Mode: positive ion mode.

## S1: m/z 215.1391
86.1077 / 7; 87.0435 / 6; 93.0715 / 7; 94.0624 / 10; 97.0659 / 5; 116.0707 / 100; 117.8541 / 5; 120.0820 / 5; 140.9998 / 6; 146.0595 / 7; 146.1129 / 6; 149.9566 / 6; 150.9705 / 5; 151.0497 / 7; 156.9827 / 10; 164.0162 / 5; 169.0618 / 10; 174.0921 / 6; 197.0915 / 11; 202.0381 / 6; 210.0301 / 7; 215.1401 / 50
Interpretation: Best ion formula, uncertain: C10H19N2O3+. Observed at 0.6 min.
Annotated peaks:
- 87.0435 C4H7O2+ loss of C6H12N2O
- 116.0707 C5H10NO2+ loss of C5H9NO
- 215.1401 C10H19N2O3+ (precursor)

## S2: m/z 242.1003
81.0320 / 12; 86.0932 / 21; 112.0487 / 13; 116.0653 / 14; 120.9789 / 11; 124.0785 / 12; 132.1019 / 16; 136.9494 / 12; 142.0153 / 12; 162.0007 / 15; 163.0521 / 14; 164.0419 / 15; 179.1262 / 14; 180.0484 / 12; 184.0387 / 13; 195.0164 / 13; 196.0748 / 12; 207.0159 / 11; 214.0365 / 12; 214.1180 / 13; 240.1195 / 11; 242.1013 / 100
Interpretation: Small ions: 132.1019 C6H14NO2+. Observed at 0.6 min.

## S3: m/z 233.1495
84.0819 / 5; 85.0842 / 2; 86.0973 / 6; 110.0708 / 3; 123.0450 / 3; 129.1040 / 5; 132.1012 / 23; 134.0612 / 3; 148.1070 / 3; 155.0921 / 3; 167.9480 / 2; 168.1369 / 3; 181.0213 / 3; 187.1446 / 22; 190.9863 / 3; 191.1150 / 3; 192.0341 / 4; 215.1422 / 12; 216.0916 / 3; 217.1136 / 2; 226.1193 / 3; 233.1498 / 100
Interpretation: Likely formula C10H20N2O4 ([M+H]+, ion C10H21N2O4+). Observed at 0.6 min.

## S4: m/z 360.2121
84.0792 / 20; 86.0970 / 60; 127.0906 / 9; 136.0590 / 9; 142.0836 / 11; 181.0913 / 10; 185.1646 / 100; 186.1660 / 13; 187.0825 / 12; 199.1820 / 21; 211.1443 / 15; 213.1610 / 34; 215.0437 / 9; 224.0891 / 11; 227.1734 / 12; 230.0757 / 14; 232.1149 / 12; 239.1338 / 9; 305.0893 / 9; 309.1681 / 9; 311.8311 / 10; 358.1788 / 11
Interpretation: Likely formula C16H29N3O6 ([M+H]+, ion C16H30N3O6+). A better scan would help confirm this. Observed at 0.7 min.
Annotated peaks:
- 86.0970 C5H12N+
- 185.1646 C10H21N2O+ loss of C6H9NO5
- 211.1443 C11H19N2O2+ loss of C5H11NO4
- 230.0757 C8H12N3O5+ loss of C8H18O
Structure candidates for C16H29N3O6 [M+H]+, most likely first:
- Leu-Val-Glu, CC(C)CC(N)C(=O)NC(C(=O)NC(CCC(=O)O)C(=O)O)C(C)C (0.06)
- Ile-Val-Glu, CCC(C)C(N)C(=O)NC(C(=O)NC(CCC(=O)O)C(=O)O)C(C)C (0.05)
- none of these (0.89)

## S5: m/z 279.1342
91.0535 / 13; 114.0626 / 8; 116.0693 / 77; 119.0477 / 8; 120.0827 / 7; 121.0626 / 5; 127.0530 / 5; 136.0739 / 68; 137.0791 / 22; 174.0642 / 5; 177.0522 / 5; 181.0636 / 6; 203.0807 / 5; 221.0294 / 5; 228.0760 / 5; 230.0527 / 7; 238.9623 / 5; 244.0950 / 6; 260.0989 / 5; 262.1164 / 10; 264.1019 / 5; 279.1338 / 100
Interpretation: Composition C14H19N2O4+; not identified further. A better scan would help confirm this. Observed at 0.7 min.

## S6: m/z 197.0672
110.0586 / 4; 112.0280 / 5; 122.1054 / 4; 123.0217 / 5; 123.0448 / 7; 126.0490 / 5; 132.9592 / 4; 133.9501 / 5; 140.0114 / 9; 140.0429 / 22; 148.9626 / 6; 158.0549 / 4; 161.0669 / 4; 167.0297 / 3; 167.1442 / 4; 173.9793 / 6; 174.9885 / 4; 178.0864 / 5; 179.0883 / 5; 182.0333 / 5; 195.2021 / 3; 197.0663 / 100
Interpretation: Composition C7H9N4O3+; not identified further. A better scan would help confirm this. Observed at 0.8 min.

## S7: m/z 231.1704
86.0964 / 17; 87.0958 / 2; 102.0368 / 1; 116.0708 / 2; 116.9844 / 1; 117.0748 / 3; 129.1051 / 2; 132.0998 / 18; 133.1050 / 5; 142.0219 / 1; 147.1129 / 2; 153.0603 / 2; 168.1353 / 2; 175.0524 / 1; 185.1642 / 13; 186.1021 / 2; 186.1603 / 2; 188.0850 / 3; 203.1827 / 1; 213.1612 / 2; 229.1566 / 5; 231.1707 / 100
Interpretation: Composition C11H23N2O3+; not identified further. A better scan would help confirm this. Observed at 0.8 min.

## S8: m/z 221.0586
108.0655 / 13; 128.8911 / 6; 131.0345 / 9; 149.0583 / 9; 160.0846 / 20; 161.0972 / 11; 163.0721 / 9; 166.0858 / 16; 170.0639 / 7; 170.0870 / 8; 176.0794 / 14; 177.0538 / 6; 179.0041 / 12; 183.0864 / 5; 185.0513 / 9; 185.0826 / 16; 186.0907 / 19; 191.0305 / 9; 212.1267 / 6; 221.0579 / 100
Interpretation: Best ion formula, uncertain: C10H10ClN4+. A better scan would help confirm this. Observed at 0.9 min.

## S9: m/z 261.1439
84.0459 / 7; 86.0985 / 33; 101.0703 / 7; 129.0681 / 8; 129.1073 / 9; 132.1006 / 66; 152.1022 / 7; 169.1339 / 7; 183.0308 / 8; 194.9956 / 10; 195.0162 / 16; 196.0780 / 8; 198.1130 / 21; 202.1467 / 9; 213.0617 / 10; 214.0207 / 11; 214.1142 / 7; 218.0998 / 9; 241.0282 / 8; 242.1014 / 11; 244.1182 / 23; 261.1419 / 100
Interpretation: Mass differences fit NH3 to 244.1182, C5H7NO3 to 132.1006. Small ions: 169.1339 C9H17N2O+, 101.0703 C4H9N2O+. Observed at 1.0 min.

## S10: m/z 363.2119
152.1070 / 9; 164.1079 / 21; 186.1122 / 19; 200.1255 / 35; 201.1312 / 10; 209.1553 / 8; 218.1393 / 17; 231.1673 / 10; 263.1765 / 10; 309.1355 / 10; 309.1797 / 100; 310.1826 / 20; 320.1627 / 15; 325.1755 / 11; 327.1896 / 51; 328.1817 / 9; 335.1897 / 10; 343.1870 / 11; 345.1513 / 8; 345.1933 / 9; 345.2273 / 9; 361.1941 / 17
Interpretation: Mass differences fit 2 H2O to 327.1896, 3 H2O to 309.1797. Small ions: 152.1070 C9H14NO+. Observed at 1.1 min.

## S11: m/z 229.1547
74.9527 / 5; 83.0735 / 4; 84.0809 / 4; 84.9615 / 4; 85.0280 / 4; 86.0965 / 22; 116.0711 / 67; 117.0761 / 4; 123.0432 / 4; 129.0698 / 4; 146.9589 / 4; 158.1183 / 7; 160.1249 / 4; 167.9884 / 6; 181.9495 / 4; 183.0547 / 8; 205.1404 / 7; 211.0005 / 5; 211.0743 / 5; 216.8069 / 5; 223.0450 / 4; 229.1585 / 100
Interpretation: Ranked ion formulas (unconfirmed): C11H21N2O3+, score 0.23. Small ions: 116.0711 C5H10NO2+, 86.0965 C5H12N+, 85.0280 C4H5O2+, 84.0809 C5H10N+. Observed at 1.1 min.

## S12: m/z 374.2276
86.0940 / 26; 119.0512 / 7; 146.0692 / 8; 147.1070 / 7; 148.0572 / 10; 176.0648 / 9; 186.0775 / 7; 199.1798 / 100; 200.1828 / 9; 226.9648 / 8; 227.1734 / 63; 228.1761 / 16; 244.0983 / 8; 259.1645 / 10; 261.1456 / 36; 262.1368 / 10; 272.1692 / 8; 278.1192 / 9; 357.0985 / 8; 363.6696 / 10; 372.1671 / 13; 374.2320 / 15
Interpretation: Likely formula C17H31N3O6 ([M+H]+, ion C17H32N3O6+). Observed at 1.2 min.
Annotated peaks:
- 199.1798 C11H23N2O+ loss of C6H9NO5
- 259.1645 C12H23N2O4+ loss of C5H9NO2
- 261.1456 C11H21N2O5+ loss of C6H11NO
- 374.2320 C17H32N3O6+ (precursor)
Structure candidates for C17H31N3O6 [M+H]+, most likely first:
- Leu-Leu-Glu, CC(C)CC(N)C(=O)NC(CC(C)C)C(=O)NC(CCC(=O)O)C(=O)O (0.14)
- Ile-Ile-Glu, CCC(C)C(N)C(=O)NC(C(=O)NC(CCC(=O)O)C(=O)O)C(C)CC (0.12)
- Ile-Leu-Glu, CCC(C)C(N)C(=O)NC(CC(C)C)C(=O)NC(CCC(=O)O)C(=O)O (0.06)
- CCC(C)C(N)C(=O)NC(C(=O)NC(CC(=O)O)C(=O)OC)C(C)CC (in silico) (0.03)
- none of these (0.65)

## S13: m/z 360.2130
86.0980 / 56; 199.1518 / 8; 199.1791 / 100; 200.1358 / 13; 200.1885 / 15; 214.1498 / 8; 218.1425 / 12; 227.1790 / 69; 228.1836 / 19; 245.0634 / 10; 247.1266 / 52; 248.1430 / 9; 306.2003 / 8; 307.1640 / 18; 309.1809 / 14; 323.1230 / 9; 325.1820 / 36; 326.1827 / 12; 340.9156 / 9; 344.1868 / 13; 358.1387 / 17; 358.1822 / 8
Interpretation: Best ion formula, uncertain: C16H30N3O6+. Observed at 1.3 min.

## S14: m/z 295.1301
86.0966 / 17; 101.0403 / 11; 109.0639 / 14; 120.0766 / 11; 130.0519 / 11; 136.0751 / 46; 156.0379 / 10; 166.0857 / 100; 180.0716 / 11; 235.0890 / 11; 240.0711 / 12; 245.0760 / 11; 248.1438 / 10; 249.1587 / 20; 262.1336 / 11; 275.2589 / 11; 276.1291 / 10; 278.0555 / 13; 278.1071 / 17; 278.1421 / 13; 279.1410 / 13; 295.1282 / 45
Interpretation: [M+H]+ of C14H18N2O5; best candidate, uncertain: Glutamylphenylalanine, NC(CCC(=O)NC(Cc1ccccc1)C(=O)O)C(=O)O. A better scan would help confirm this. Observed at 1.3 min.
Annotated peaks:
- 86.0966 C5H12N+
- 109.0639 C7H9O+ loss of C7H10N2O4
- 130.0519 C8H6N2+•
- 136.0751 C8H10NO+ loss of C6H9NO4
- 166.0857 C9H12NO2+ loss of C5H7NO3
- 295.1282 C14H19N2O5+ (precursor)
Structure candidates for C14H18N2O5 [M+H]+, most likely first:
- Glutamylphenylalanine, NC(CCC(=O)NC(Cc1ccccc1)C(=O)O)C(=O)O (0.51)
- none of these (0.49)

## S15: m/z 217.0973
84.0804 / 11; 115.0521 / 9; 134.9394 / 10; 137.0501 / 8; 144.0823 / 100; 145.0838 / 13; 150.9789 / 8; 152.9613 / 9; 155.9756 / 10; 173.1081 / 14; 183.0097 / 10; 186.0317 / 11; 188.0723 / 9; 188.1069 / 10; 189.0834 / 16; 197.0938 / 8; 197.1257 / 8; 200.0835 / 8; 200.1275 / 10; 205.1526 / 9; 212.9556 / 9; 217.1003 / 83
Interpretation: Mass differences fit CO2 to 173.1081. Small ions: 84.0804 C5H10N+. Observed at 1.4 min.

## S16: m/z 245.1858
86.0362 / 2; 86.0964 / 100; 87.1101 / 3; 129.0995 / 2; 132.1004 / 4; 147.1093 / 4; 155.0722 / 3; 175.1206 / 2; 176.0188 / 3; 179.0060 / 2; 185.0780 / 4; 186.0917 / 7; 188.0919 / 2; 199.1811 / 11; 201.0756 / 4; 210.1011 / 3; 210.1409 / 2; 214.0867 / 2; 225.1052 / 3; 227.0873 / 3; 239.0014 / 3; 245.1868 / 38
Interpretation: Likely formula C12H24N2O3 ([M+H]+, ion C12H25N2O3+). A better scan would help confirm this. Observed at 1.6 min.
Annotated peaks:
- 86.0964 C5H12N+ loss of C7H13NO3
- 199.1811 C11H23N2O+ loss of CH2O2
- 245.1868 C12H25N2O3+ (precursor)
Structure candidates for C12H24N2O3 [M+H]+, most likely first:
- Leucylleucine, CC(C)CC(N)C(=O)NC(CC(C)C)C(=O)O (0.17)
- H-Leu-Ile-OH, CCC(C)C(NC(=O)C(N)CC(C)C)C(=O)O (0.09)
- H-Ile-Leu-OH, CCC(C)C(N)C(=O)NC(CC(C)C)C(=O)O (0.03)
- none of these (0.71)

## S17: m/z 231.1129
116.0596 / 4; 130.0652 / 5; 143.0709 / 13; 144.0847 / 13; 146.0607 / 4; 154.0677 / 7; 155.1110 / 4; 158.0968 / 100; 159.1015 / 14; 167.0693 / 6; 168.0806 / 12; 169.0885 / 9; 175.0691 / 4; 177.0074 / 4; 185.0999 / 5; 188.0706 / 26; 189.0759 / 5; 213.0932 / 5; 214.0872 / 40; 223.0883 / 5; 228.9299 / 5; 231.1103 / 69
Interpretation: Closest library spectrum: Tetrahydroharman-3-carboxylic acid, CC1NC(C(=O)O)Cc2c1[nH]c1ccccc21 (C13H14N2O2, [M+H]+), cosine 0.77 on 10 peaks; too weak to name it. Ranked ion formulas (unconfirmed): C13H15N2O2+, score 0.96. The first would be C13H14N2O2 as [M+H]+. If C13H15N2O2+: fragment formulas: 214.0872 C13H12NO2+, 188.0706 C11H10NO2+, 168.0806 C12H10N+, 158.0968 C11H12N+, 146.0607 C9H8NO+, 130.0652 C9H8N+. Mass differences fit NH3 to 214.0872. Observed at 1.7 min.

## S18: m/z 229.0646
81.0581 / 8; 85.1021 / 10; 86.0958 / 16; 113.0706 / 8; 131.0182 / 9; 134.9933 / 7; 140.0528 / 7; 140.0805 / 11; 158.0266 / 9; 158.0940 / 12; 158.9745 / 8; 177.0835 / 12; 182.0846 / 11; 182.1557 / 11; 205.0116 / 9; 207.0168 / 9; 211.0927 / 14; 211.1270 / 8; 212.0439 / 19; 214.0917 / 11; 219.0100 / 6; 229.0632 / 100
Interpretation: Small ions: 113.0706 C5H9N2O+, 86.0958 C5H12N+. Observed at 1.8 min.

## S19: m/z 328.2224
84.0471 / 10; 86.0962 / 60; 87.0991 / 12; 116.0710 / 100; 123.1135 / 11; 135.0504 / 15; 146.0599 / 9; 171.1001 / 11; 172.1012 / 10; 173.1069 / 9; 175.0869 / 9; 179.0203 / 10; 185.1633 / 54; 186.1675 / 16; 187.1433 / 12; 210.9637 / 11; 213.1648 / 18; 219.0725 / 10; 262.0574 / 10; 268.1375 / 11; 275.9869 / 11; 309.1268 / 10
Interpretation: Likely formula C16H29N3O4 ([M+H]+, ion C16H30N3O4+). Observed at 2.0 min.
Annotated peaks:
- 86.0962 C5H12N+
- 116.0710 C5H10NO2+
- 146.0599 C9H8NO+ loss of C7H22N2O3
- 173.1069 C11H13N2+ loss of C5H17NO4
- 175.0869 C10H11N2O+ loss of C6H19NO3
- 185.1633 C10H21N2O+ loss of C6H9NO3
- 187.1433 C9H19N2O2+ loss of C7H11NO2
Structure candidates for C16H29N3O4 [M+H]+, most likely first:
- Leu-Val-Pro, CC(C)CC(N)C(=O)NC(C(=O)N1CCCC1C(=O)O)C(C)C (0.15)
- Ile-Val-Pro, CCC(C)C(N)C(=O)NC(C(=O)N1CCCC1C(=O)O)C(C)C (0.15)
- Val-Leu-Pro, CC(C)CC(NC(=O)C(N)C(C)C)C(=O)N1CCCC1C(=O)O (0.11)
- Val-Ile-Pro, CCC(C)C(NC(=O)C(N)C(C)C)C(=O)N1CCCC1C(=O)O (0.10)
- none of these (0.49)

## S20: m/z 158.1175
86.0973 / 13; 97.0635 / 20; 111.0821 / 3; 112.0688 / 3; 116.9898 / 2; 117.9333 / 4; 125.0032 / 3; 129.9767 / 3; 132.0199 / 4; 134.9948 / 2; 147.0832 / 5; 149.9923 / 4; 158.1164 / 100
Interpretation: Composition C8H16NO2+; not identified further. A better scan would help confirm this. Observed at 2.1 min.

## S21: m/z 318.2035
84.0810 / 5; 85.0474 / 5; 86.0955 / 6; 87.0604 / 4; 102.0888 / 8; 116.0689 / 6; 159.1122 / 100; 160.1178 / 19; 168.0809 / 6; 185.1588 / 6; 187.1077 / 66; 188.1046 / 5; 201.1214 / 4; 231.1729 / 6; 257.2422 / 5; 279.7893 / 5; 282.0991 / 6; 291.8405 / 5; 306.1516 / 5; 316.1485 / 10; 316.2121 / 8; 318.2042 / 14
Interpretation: Likely formula C14H27N3O5 ([M+H]+, ion C14H28N3O5+). A better scan would help confirm this. Observed at 2.2 min.
Annotated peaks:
- 84.0810 C5H10N+
- 86.0955 C5H12N+
- 159.1122 C7H15N2O2+ loss of C7H13NO3
- 168.0809 C12H10N+ loss of C2H18N2O5
- 187.1077 C8H15N2O3+ loss of C6H13NO2
- 318.2042 C14H28N3O5+ (precursor)
Structure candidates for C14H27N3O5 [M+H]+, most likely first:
- Ser-Val-Ile, CCC(C)C(NC(=O)C(NC(=O)C(N)CO)C(C)C)C(=O)O (0.16)
- Ser-Ile-Val, CCC(C)C(NC(=O)C(N)CO)C(=O)NC(C(=O)O)C(C)C (0.09)
- Ser-Leu-Val, CC(C)CC(NC(=O)C(N)CO)C(=O)NC(C(=O)O)C(C)C (0.08)
- Ser-Val-Leu, CC(C)CC(NC(=O)C(NC(=O)C(N)CO)C(C)C)C(=O)O (0.06)
- Leu-Ser-Val, CC(C)CC(N)C(=O)NC(CO)C(=O)NC(C(=O)O)C(C)C (0.06)
- none of these (0.55)

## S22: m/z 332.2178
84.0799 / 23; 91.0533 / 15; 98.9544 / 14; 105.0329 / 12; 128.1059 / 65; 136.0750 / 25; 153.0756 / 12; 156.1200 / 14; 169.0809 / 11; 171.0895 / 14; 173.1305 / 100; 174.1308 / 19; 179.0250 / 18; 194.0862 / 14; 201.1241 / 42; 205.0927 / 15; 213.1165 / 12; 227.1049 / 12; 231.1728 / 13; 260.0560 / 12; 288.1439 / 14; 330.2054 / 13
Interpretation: Composition C15H30N3O5+; not identified further. A better scan would help confirm this. Observed at 2.2 min.

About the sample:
Organism or sample type: Homo sapiens
Acquired on: maXis
Sample: clinical group: healthy; material: feces; extract: methanol-water (1:1); method: reverse phase C18, ESI positive, maXis II
Title: twin study
